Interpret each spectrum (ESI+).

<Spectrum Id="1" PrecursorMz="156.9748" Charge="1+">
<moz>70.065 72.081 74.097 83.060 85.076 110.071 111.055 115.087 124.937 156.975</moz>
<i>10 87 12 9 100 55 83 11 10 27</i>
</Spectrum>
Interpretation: No annotation. Retention 0.2 min.

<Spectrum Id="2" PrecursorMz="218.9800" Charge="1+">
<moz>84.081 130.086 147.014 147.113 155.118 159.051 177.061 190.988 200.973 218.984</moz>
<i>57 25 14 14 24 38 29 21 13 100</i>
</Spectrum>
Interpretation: Likely inorganic or metal-containing ion. A better scan would help confirm this. Retention 0.2 min.

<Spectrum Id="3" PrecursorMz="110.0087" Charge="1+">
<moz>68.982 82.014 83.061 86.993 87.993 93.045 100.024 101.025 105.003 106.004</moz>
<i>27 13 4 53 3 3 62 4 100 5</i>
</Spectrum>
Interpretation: Likely magnesium adduct ion: MgC3H4NO2+. Retention 0.2 min.

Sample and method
Species: Mus musculus
Acquired on: Q Exactive
Material: feces
Time: day 48
Strain: C57BL/6N
Latitude and longitude as deposited: 40.10 N, 107.25 W
Method: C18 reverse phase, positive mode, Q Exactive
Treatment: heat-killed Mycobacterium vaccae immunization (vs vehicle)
Setting: normal light:dark cycle
Social defeat: SHC
Data set: ONR Primary - Stool
